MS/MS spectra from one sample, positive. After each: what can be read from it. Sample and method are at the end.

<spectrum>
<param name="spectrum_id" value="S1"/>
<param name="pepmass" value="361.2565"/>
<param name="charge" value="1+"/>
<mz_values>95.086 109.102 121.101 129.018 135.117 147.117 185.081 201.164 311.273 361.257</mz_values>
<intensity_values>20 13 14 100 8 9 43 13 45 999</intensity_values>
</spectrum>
Low-mass fragments fit 147.117 C11H15+, 135.117 C10H15+, 129.018 C5H5O4+, 121.101 C9H13+, 109.102 C8H13+, 95.086 C7H11+. Formula: undetermined. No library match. Elutes at 11.2 min.

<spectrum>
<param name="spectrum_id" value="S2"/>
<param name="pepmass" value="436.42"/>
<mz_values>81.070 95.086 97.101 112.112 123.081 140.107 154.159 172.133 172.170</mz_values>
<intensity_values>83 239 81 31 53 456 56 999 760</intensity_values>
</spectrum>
Low-mass fragments fit 172.170 C10H22NO+, 172.133 C9H18NO2+, 154.159 C10H20N+, 140.107 C8H14NO+, 123.081 C8H11O+, 97.101 C7H13+, 95.086 C7H11+, 81.070 C6H9+. Formula: undetermined. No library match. Elutes at 11.9 min.

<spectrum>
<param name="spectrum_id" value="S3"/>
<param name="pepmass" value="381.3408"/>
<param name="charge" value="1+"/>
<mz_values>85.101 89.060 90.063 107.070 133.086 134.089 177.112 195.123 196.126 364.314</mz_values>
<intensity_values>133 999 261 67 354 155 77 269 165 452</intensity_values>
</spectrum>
[M+NH4]+ of C20H42O5; probably 3,6,9,12-Tetraoxatetracosan-1-ol, CCCCCCCCCCCCOCCOCCOCCOCCO or a near isomer. Likely class: Organooxygen compounds. What was isolated is the M+1 isotope of that ion. Elutes at 10.9 min.

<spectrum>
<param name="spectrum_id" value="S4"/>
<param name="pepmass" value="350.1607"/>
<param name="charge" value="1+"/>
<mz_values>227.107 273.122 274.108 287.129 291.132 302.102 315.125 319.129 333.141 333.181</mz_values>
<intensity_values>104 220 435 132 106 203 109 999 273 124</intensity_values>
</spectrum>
Formula: undetermined. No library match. Elutes at 3.9 min.

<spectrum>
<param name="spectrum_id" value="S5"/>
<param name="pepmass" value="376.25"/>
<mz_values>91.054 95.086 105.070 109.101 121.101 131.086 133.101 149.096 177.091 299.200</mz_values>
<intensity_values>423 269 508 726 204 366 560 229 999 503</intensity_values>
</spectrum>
Low-mass fragments fit 149.096 C10H13O+, 133.101 C10H13+, 131.086 C10H11+, 121.101 C9H13+, 109.101 C8H13+, 105.070 C8H9+, 95.086 C7H11+, 91.054 C7H7+. Formula: undetermined. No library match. Elutes at 10.5 min.

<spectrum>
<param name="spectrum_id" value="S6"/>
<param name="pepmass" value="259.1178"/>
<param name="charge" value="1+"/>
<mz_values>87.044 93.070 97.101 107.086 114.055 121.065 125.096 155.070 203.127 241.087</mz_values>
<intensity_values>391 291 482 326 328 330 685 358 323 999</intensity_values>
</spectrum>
Low-mass fragments fit 155.070 C8H11O3+, 125.096 C8H13O+, 121.065 C8H9O+, 114.055 C5H8NO2+, 107.086 C8H11+, 97.101 C7H13+, 93.070 C7H9+, 87.044 C4H7O2+. Formula: undetermined. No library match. Elutes at 6.2 min.

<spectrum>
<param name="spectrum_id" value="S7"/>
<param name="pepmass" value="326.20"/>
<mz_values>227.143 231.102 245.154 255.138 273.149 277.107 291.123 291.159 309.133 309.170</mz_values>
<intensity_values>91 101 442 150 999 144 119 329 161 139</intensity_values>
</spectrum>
Formula: undetermined. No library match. Elutes at 6.5 min.

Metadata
Source given for the study: environmental samples
Mass spectrometer: Q Exactive
Material: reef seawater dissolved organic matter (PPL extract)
Extract: solid-phase extraction (PPL)
Setting: coral reef, Moorea
Title: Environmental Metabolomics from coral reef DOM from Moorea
